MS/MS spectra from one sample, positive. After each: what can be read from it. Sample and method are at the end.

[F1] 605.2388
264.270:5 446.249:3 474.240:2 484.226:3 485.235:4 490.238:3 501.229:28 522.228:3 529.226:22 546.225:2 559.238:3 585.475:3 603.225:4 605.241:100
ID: Ion formula probably C35H33N4O6+. Eluted at 16.4 min.

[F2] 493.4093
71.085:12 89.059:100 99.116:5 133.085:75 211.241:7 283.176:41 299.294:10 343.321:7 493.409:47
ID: Tentatively CCCCCCCCCCCCCCCOCCOCCOCCOCCOCCOCCO or a related isomer (C27H56O7, [M+H]+). Likely class: Organooxygen compounds. Confidence 0.51. Eluted at 16.5 min.
Structure candidates for C27H56O7 [M+H]+, most likely first: CCCCCCCCCCCCCCCOCCOCCOCCOCCOCCOCCO 51% | not listed 49%
Peaks: 493.409 precursor | 343.321 C21H43O3+ | 299.294 C19H39O2+ | 211.241 C15H31+ | 99.116 C7H15+ | 71.085 C5H11+

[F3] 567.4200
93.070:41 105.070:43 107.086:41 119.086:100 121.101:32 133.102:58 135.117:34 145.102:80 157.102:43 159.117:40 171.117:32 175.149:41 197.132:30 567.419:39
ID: C40H55O2+; most likely C40H54O2 as [M+H]+. No structure assigned. Confidence 0.83. Eluted at 16.4 min.
Peaks: 567.419 precursor | 197.132 C15H17+ | 175.149 C13H19+ | 171.117 C13H15+ | 159.117 C12H15+ | 145.102 C11H13+ | 135.117 C10H15+ | 133.102 C10H13+ | 121.101 C9H13+ | 119.086 C9H11+ | 107.086 C8H11+ | 105.070 C8H9+ | 93.070 C7H9+

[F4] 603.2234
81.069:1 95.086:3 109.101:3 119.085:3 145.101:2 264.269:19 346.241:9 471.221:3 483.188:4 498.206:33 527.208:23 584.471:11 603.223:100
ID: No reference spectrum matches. No formula scored well. Low-mass fragments fit 145.101 C11H13+, 119.085 C9H11+, 109.101 C8H13+, 95.086 C7H11+. Eluted at 16.5 min.

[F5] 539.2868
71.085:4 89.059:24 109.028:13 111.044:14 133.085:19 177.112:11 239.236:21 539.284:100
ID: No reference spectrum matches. No formula scored well. Low-mass fragments fit 133.085 C6H13O3+, 111.044 C6H7O2+, 89.059 C4H9O2+. Often a marker: 133.085 (polyethylene glycol unit), 89.059 (polyethylene glycol unit); isomers are possible. Eluted at 16.6 min.

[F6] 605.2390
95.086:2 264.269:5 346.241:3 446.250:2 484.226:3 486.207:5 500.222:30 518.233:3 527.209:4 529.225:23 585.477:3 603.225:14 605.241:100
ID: C35H33N4O6+; most likely C35H32N4O6 as [M+H]+. No structure assigned. Eluted at 16.4 min.

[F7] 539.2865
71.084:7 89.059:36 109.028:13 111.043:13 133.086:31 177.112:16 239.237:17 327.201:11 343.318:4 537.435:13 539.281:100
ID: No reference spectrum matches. No formula scored well. Low-mass fragments fit 133.086 C6H13O3+, 111.043 C6H7O2+, 109.028 C6H5O2+, 89.059 C4H9O2+. Often a marker: 133.086 (polyethylene glycol unit), 89.059 (polyethylene glycol unit); isomers are possible. Eluted at 16.5 min.

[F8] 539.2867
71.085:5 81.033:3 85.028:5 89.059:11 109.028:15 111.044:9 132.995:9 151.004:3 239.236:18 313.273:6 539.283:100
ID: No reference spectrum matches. No formula scored well. Low-mass fragments fit 111.044 C6H7O2+, 109.028 C6H5O2+, 89.059 C4H9O2+, 85.028 C4H5O2+, 71.085 C5H11+. Often a marker: 89.059 (polyethylene glycol unit); isomers are possible. Eluted at 16.4 min.

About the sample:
Species: Dichothrix
MS platform: impact II
Preparation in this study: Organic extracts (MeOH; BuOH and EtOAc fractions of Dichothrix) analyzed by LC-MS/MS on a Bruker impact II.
Extract: ethyl acetate
Project: Sea Urchin Feeding studies
